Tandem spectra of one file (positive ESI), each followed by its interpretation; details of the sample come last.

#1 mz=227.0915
53.039:4 55.055:4[C4H7+] 59.050:5[C3H7O+] 61.012:4 67.055:7[C5H7+] 68.998:5[C3HO2+] 73.011:22 75.027:6 79.055:6[C6H7+] 81.071:3 86.097:4 91.055:13[C7H7+] 93.071:14[C7H9+] 95.050:7[C6H7O+] 97.011:11 97.065:7[C6H9O+] 104.983:8 109.065:10[C7H9O+] 111.027:13 111.081:7[C7H11O+] 121.065:16[C8H9O+] 134.036:8 139.021:13 167.016:25 167.070:100[C9H11O3+] 195.011:16 199.043:16 227.091:14[C11H15O5+ (precursor)]
Assignment: C11H15O5+; most likely C11H14O5 as [M+H]+. No structure assigned. CE 27.5.

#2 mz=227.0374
58.996:10[C2H3S+] 59.050:19[C3H7O+] 61.012:8[C2H5S+] 67.055:14[C5H7+] 68.998:16[C3HO2+] 73.011:46[C3H5S+] 79.055:11[C6H7+] 86.097:7 95.050:13[C6H7O+] 97.011:42[C5H5S+] 99.027:7[C5H7S+] 100.113:9 104.983:12 111.027:47[C6H7S+] 121.011:7[C7H5S+] 123.045:10[C7H7O2+] 125.006:9[C6H5OS+] 126.985:8[C5H3O2S+] 134.036:30[C8H6O2+•] 139.021:43[C7H7OS+] 139.038:8 140.029:7 151.039:8[C8H7O3+] 167.016:100[C8H7O2S+] 167.070:9[C9H11O3+] 195.011:63[C9H7O3S+] 199.043:54[C9H11O3S+] 227.037:10[C10H11O4S+ (precursor)]
Assignment: C10H11O4S+; most likely C10H10O4S as [M+H]+. No structure assigned. CE 27.5.

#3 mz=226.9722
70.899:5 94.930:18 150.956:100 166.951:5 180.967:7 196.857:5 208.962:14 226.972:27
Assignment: Reads as inorganic or metal-containing ion. CE 27.5.

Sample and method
Organism listed for the study: Allium macrostemon
MS platform: Q Exactive
Dataset: Reference metabolome of Allium macrostemon, several tissues, redundant spectra removed
